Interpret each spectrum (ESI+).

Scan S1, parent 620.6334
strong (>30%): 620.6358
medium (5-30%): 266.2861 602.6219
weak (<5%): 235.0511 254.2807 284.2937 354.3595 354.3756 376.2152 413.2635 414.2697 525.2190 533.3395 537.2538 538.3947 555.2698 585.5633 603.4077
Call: C41H82NO2+; most likely C41H81NO2 as [M+H]+. No structure assigned. A better scan would help confirm this. Confidence 0.80. Eluted at 8.8 min.
Assigned peaks: 620.6358 = precursor; 602.6219 = C41H80NO+ (H2O lost); 354.3756 = C23H48NO+; 284.2937 = C18H38NO+; 266.2861 = C18H36N+
Structure candidates for C41H81NO2 [M+H]+, most likely first: CCCCCCCCCCCCCC=CC(O)C(C)NC(=O)CCCCCCCCCCCCCCCCCCCCCC (in silico): 0.13; none of these: 0.87

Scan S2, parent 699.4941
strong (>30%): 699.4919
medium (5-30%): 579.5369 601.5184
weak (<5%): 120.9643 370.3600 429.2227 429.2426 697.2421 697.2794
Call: Probably PA 34:0, C37H73O8P, as [M+Na]+. A better scan would help confirm this. Confidence 0.75. Eluted at 8.8 min.
Assigned peaks: 699.4919 = precursor; 601.5184 = C37H70NaO4+ (H3PO4 lost)

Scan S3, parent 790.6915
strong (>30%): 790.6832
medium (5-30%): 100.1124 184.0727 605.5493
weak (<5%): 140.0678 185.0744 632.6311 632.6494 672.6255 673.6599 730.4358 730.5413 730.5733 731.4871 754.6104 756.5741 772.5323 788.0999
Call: Fragments with one fitting formula: 100.1124 C6H14N+. Eluted at 8.8 min.

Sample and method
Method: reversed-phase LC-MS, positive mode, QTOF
Run type: pooled QC
Project: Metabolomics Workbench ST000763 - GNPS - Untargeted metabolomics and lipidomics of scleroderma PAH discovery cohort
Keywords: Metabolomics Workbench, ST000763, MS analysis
